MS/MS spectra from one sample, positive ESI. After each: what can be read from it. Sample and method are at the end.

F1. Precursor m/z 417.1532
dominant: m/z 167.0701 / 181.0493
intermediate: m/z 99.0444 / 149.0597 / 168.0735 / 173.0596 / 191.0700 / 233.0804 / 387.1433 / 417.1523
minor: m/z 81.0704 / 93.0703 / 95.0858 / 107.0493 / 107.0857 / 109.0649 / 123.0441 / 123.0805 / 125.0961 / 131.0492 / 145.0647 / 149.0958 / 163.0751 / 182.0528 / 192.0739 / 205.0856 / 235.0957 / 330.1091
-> Ion C22H25O8+, likely [M+H]+ of C22H24O8; structure open. Confidence 0.80. Eluted at 3.7 min.
Candidates, with the chance of each: COc1cc(C2OCC3C(c4cc(OC)c5c(c4)OCO5)OCC23)cc(OC)c1O as [M+H]+ 0.07 | COc1cc(C2OCC3C(c4cc(OC)c(O)c(OC)c4)OCC23)cc(C=O)c1O as [M+H]+ 0.04 | Ciwujiatone, COc1cc(C(=O)C2COC(c3cc(OC)c(O)c(OC)c3)C2CO)cc(OC)c1O as [M+H-H2O]+ 0.04 | 1-Acetoxypinoresinol, COc1cc(C2OCC3(OC(C)=O)C(c4ccc(O)c(OC)c4)OCC23)ccc1O as [M+H]+ 0.04 | none of these 0.81
Annotated peaks: 417.1523 C22H25O8+ (precursor) | 387.1433 C21H23O7+ | 235.0957 C13H15O4+ | 233.0804 C13H13O4+ | 205.0856 C12H13O3+ | 191.0700 C11H11O3+ | 181.0493 C9H9O4+ | 173.0596 C11H9O2+ | 167.0701 C9H11O3+ | 163.0751 C10H11O2+ | 149.0597 C9H9O2+ | 145.0647 C10H9O+ | 131.0492 C9H7O+ | 107.0857 C8H11+ | 107.0493 C7H7O+ | 99.0444 C5H7O2+

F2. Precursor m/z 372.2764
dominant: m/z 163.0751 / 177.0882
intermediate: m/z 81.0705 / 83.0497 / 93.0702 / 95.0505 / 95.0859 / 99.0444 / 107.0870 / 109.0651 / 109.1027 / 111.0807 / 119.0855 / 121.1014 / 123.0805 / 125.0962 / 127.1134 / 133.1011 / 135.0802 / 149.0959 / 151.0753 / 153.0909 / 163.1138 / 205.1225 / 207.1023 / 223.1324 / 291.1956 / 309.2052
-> Low-mass fragments fit 133.1011 C10H13+, 121.1014 C9H13+, 119.0855 C9H11+, 111.0807 C7H11O+, 109.0651 C7H9O+, 99.0444 C5H7O2+, 95.0859 C7H11+, 93.0702 C7H9+, 83.0497 C5H7O+, 81.0705 C6H9+. Formula: undetermined. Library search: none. Eluted at 3.7 min.

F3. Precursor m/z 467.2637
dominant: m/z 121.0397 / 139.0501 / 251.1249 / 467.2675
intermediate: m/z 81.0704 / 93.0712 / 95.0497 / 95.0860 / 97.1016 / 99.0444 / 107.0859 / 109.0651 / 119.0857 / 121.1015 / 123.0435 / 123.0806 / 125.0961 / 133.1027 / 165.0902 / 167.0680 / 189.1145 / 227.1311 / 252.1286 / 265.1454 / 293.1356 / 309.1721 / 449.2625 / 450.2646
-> Low-mass fragments fit 139.0501 C6H7N2O2+, 121.1015 C9H13+, 119.0857 C9H11+, 109.0651 C7H9O+, 107.0859 C8H11+, 99.0444 C5H7O2+, 97.1016 C7H13+, 95.0860 C7H11+, 95.0497 C6H7O+, 81.0704 C6H9+. Formula: undetermined. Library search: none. Eluted at 3.7 min.

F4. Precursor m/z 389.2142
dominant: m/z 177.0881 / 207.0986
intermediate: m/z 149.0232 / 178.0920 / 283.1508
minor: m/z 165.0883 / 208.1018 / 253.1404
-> Ion C15H29N6O6+, likely [M+H]+ of C15H28N6O6; structure open. Confidence 0.87. Eluted at 3.7 min.
Candidates for C15H28N6O6 [M+H]+, with the chance of each: COCN(COC)c1nc(N(COC)COC)nc(N2COC(C)OC2)n1 0.10 | COCN(COC)c1nc(N(COC)COC)nc(N(COC)C(C)=O)n1 (in silico) 0.03 | none of these 0.87
Annotated peaks: 283.1508 C11H19N6O3+ | 149.0232 C8H5O3+

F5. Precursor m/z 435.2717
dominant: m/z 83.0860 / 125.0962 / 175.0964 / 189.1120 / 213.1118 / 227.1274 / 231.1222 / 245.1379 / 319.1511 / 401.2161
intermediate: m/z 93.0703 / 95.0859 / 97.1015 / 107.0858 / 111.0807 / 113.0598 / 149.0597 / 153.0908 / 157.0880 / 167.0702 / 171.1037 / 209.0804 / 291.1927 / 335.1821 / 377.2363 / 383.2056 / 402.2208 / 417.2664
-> Low-mass fragments fit 113.0598 C6H9O2+, 111.0807 C7H11O+, 107.0858 C8H11+, 97.1015 C7H13+, 95.0859 C7H11+, 93.0703 C7H9+, 83.0860 C6H11+. Formula: undetermined. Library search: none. Eluted at 3.7 min.

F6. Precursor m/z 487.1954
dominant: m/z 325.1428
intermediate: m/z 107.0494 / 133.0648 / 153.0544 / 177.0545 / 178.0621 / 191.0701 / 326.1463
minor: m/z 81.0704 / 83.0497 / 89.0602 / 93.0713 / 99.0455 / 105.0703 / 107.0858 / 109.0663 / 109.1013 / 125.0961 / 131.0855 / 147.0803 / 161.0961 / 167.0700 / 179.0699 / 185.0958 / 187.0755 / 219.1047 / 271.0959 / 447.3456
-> Ion formula probably C26H31O9+. This scan alone may not settle the call. Confidence 0.73. Eluted at 3.7 min.
Annotated peaks: 325.1428 C20H21O4+ | 271.0959 C16H15O4+ | 191.0701 C11H11O3+ | 185.0958 C13H13O+ | 179.0699 C10H11O3+ | 178.0621 C10H10O3+• | 177.0545 C10H9O3+ | 161.0961 C11H13O+ | 153.0544 C8H9O3+ | 147.0803 C10H11O+ | 133.0648 C9H9O+ | 131.0855 C10H11+ | 109.1013 C8H13+ | 107.0858 C8H11+ | 107.0494 C7H7O+ | 105.0703 C8H9+ | 89.0602 C4H9O2+ | 81.0704 C6H9+

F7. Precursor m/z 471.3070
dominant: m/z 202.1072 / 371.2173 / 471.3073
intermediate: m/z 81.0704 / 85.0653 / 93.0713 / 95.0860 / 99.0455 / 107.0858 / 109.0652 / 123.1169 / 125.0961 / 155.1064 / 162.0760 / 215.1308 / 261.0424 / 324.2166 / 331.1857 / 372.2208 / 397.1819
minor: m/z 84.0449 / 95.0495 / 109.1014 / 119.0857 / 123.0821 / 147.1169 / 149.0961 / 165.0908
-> Ion formula probably C24H43N2O7+. This scan alone may not settle the call. Confidence 0.74. Eluted at 3.7 min.
Annotated peaks: 471.3073 C24H43N2O7+ (precursor) | 371.2173 C18H31N2O6+ | 331.1857 C15H27N2O6+ | 324.2166 C18H30NO4+ | 215.1308 C14H17NO+• | 202.1072 C9H16NO4+ | 165.0908 C10H13O2+ | 162.0760 C6H12NO4+ | 155.1064 C9H15O2+ | 149.0961 C10H13O+ | 147.1169 C11H15+ | 123.1169 C9H15+ | 119.0857 C9H11+ | 109.1014 C8H13+ | 109.0652 C7H9O+ | 107.0858 C8H11+ | 95.0860 C7H11+ | 95.0495 C6H7O+ | 85.0653 C5H9O+ | 84.0449 C4H6NO+ | 81.0704 C6H9+

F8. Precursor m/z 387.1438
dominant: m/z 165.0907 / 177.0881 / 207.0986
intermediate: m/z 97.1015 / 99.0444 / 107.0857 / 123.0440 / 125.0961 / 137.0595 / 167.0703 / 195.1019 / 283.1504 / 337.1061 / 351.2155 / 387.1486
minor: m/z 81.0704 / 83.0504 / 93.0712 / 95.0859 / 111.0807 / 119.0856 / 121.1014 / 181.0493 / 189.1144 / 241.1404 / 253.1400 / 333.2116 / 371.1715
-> Ion formula probably C21H23O7+. This scan alone may not settle the call. Some main peaks are unassigned, so the spectrum may be mixed. Eluted at 3.8 min.

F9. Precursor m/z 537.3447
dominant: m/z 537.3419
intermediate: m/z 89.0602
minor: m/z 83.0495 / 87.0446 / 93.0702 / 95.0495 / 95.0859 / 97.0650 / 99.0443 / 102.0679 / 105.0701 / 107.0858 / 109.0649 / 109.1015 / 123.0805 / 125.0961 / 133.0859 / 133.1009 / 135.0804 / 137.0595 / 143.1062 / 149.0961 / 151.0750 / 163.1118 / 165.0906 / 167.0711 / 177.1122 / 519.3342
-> Mass differences fit H2O to 519.3342. Low-mass fragments fit 167.0711 C9H11O3+, 149.0961 C10H13O+, 133.1009 C10H13+, 133.0859 C6H13O3+, 109.1015 C8H13+, 109.0649 C7H9O+, 107.0858 C8H11+, 105.0701 C8H9+, 99.0443 C5H7O2+, 97.0650 C6H9O+, 95.0859 C7H11+, 95.0495 C6H7O+, 93.0702 C7H9+, 89.0602 C4H9O2+, 87.0446 C4H7O2+, 83.0495 C5H7O+. Commonly read as 133.0859 (polyethylene glycol unit), 89.0602 (polyethylene glycol unit), though other structures fit. Ranked ion formulas (unconfirmed): C27H53O8S+, score 0.17. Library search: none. Eluted at 3.8 min.

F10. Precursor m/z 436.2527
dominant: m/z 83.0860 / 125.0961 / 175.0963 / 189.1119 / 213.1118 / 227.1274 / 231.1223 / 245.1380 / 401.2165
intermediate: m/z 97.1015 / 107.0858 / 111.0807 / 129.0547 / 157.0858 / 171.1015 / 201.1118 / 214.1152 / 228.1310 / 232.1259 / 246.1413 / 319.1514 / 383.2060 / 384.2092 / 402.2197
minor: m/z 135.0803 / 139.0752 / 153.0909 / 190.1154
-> Ion formula probably C20H38NO9+. Eluted at 3.8 min.
Annotated peaks: 401.2165 C20H33O8+ | 383.2060 C20H31O7+ | 245.1380 C12H21O5+ | 231.1223 C11H19O5+ | 227.1274 C12H19O4+ | 213.1118 C11H17O4+ | 201.1118 C10H17O4+ | 189.1119 C9H17O4+ | 175.0963 C8H15O4+ | 171.1015 C9H15O3+ | 157.0858 C8H13O3+ | 153.0909 C9H13O2+ | 139.0752 C8H11O2+ | 135.0803 C9H11O+ | 129.0547 C6H9O3+ | 111.0807 C7H11O+ | 107.0858 C8H11+ | 97.1015 C7H13+ | 83.0860 C6H11+

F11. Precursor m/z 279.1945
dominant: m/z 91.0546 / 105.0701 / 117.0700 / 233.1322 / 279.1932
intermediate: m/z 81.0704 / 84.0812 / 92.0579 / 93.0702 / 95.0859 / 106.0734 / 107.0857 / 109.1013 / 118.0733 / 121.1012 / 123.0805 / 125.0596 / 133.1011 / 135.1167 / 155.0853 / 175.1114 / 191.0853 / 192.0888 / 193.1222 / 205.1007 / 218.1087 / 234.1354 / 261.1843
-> Ion formula C20H24N+; adduct and structure open. Class: Dibenzocycloheptenes. What was isolated is the M+1 isotope of that ion. Confidence 0.95. Eluted at 3.8 min.

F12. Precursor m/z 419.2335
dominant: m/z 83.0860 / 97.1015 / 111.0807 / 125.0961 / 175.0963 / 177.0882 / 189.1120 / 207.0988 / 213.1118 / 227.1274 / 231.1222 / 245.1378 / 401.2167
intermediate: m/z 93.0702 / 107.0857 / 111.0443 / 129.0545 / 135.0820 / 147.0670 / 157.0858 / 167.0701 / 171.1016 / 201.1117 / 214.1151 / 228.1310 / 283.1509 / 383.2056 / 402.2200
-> Low-mass fragments fit 111.0807 C7H11O+, 111.0443 C6H7O2+, 107.0857 C8H11+, 97.1015 C7H13+, 93.0702 C7H9+, 83.0860 C6H11+. Formula: undetermined. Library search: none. Eluted at 3.8 min.

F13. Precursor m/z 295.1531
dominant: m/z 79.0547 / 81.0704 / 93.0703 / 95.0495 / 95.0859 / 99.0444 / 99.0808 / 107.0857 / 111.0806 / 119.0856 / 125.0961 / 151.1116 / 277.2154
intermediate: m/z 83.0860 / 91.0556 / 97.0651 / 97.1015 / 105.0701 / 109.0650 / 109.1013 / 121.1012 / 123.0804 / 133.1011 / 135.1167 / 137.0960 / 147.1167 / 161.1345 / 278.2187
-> [M+H]+ of C16H22O5; a weak lead is Mono(2-ethyl-5-hydroxyhexyl)phthalate, CCC(CCC(C)O)COC(=O)c1ccccc1C(=O)O or something close to it. This scan alone may not settle the call. Confidence 0.54. Eluted at 3.8 min.
Candidates for C16H22O5 [M+H]+, with the chance of each: Mono(2-ethyl-5-hydroxyhexyl)phthalate, CCC(CCC(C)O)COC(=O)c1ccccc1C(=O)O 0.27 | none of these 0.73
Annotated peaks: 151.1116 C10H15O+ | 147.1167 C11H15+ | 137.0960 C9H13O+ | 135.1167 C10H15+ | 133.1011 C10H13+ | 121.1012 C9H13+ | 119.0856 C9H11+ | 111.0806 C7H11O+ | 109.1013 C8H13+ | 109.0650 C7H9O+ | 107.0857 C8H11+ | 105.0701 C8H9+ | 99.0808 C6H11O+ | 99.0444 C5H7O2+ | 97.1015 C7H13+ | 97.0651 C6H9O+ | 95.0859 C7H11+ | 95.0495 C6H7O+ | 93.0703 C7H9+ | 83.0860 C6H11+ | 81.0704 C6H9+ | 79.0547 C6H7+

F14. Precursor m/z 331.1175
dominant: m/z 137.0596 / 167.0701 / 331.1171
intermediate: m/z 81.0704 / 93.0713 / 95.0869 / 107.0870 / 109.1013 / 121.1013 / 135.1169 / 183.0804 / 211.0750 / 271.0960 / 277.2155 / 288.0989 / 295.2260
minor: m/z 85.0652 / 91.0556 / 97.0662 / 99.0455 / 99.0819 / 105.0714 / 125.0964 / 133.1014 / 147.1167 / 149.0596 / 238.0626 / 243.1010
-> Ion C18H19O6+, likely [M+H]+ of C18H18O6; structure open. Confidence 0.79. Eluted at 3.8 min.
Annotated peaks: 331.1171 C18H19O6+ (precursor) | 288.0989 C16H16O5+• | 271.0960 C16H15O4+ | 243.1010 C15H15O3+ | 238.0626 C15H10O3+• | 211.0750 C14H11O2+ | 183.0804 C13H11O+ | 167.0701 C9H11O3+ | 149.0596 C9H9O2+ | 147.1167 C11H15+ | 137.0596 C8H9O2+ | 135.1169 C10H15+ | 133.1014 C10H13+ | 121.1013 C9H13+ | 109.1013 C8H13+ | 85.0652 C5H9O+ | 81.0704 C6H9+

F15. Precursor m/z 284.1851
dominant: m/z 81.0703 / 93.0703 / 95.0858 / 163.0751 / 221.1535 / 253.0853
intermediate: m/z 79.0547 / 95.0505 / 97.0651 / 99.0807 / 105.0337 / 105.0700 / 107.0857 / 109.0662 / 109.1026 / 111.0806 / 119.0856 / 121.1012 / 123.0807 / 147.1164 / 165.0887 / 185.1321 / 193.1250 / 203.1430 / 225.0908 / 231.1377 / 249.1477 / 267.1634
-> Ion C15H26NO4+, likely [M+NH4]+ of C15H22O4; structure open. Confidence 0.96. Eluted at 3.8 min.
Annotated peaks: 249.1477 C15H21O3+ | 231.1377 C15H19O2+ | 221.1535 C14H21O2+ | 203.1430 C14H19O+ | 185.1321 C14H17+ | 147.1164 C11H15+ | 121.1012 C9H13+ | 119.0856 C9H11+ | 111.0806 C7H11O+ | 107.0857 C8H11+ | 105.0700 C8H9+ | 105.0337 C7H5O+ | 99.0807 C6H11O+ | 97.0651 C6H9O+ | 95.0858 C7H11+ | 93.0703 C7H9+ | 81.0703 C6H9+ | 79.0547 C6H7+

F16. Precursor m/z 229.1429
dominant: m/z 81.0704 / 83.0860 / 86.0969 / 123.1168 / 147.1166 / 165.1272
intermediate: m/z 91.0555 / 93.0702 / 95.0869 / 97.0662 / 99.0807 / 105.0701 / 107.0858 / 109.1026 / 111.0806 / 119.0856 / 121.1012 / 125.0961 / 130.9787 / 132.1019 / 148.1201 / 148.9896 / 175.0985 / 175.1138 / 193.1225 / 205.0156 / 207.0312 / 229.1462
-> Mass differences fit CH2O2 + H2O to 165.1272, C6H10O4 to 83.0860. Low-mass fragments fit 123.1168 C9H15+, 121.1012 C9H13+, 111.0806 C7H11O+, 107.0858 C8H11+, 99.0807 C6H11O+, 93.0702 C7H9+, 86.0969 C5H12N+, 83.0860 C6H11+, 81.0704 C6H9+. Commonly read as 86.0969 (leucine or isoleucine immonium), though other structures fit. Formula: undetermined. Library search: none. Eluted at 3.8 min.

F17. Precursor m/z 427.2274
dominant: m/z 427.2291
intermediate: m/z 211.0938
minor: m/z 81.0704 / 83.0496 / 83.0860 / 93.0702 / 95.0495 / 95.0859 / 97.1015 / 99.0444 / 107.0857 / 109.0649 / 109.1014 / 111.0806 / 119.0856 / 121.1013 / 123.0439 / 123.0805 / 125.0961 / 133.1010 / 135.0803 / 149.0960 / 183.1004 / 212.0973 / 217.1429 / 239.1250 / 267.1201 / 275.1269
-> Ion formula probably C20H36NaO8+. Eluted at 3.8 min.
Annotated peaks: 427.2291 C20H36NaO8+ (precursor) | 267.1201 C12H20NaO5+ | 239.1250 C11H20NaO4+ | 217.1429 C11H21O4+ | 211.0938 C9H16NaO4+ | 149.0960 C10H13O+ | 135.0803 C9H11O+ | 133.1010 C10H13+ | 123.0439 C7H7O2+ | 121.1013 C9H13+ | 119.0856 C9H11+ | 111.0806 C7H11O+ | 109.1014 C8H13+ | 109.0649 C7H9O+ | 107.0857 C8H11+ | 99.0444 C5H7O2+ | 97.1015 C7H13+ | 95.0859 C7H11+ | 95.0495 C6H7O+ | 93.0702 C7H9+ | 83.0860 C6H11+ | 83.0496 C5H7O+ | 81.0704 C6H9+

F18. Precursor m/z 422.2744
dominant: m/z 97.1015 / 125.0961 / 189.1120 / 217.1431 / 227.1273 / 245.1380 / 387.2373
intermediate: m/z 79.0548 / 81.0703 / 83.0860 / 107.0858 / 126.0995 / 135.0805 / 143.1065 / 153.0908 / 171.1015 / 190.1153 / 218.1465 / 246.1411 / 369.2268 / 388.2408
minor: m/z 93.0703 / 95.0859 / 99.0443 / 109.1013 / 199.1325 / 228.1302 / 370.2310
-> Ion formula probably C20H40NO8+. Eluted at 3.8 min.
Annotated peaks: 387.2373 C20H35O7+ | 369.2268 C20H33O6+ | 245.1380 C12H21O5+ | 227.1273 C12H19O4+ | 217.1431 C11H21O4+ | 199.1325 C11H19O3+ | 189.1120 C9H17O4+ | 171.1015 C9H15O3+ | 153.0908 C9H13O2+ | 143.1065 C8H15O2+ | 135.0805 C9H11O+ | 109.1013 C8H13+ | 107.0858 C8H11+ | 99.0443 C5H7O2+ | 97.1015 C7H13+ | 95.0859 C7H11+ | 93.0703 C7H9+ | 83.0860 C6H11+ | 81.0703 C6H9+ | 79.0548 C6H7+

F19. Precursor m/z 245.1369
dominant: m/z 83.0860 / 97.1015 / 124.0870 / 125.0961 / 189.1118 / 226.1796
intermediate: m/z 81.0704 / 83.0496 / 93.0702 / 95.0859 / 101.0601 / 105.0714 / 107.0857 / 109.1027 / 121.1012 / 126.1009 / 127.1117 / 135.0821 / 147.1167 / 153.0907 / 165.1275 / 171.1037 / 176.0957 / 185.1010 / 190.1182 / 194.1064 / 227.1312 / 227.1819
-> Low-mass fragments fit 165.1275 C11H17O+, 147.1167 C11H15+, 124.0870 C6H10N3+, 121.1012 C9H13+, 107.0857 C8H11+, 101.0601 C5H9O2+, 97.1015 C7H13+, 95.0859 C7H11+, 93.0702 C7H9+, 83.0860 C6H11+, 83.0496 C5H7O+, 81.0704 C6H9+. Ranked ion formulas (unconfirmed): C12H21O5+, score 0.09. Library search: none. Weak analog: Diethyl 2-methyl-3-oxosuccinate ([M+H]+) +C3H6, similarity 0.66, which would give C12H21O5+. Eluted at 3.8 min.

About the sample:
Listed for the study as a whole: Homo sapiens, environmental samples
Mass spectrometer: Orbitrap (Q-Exactive)
Study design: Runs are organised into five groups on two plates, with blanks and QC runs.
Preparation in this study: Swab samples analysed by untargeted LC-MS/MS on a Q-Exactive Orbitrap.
Material: swab
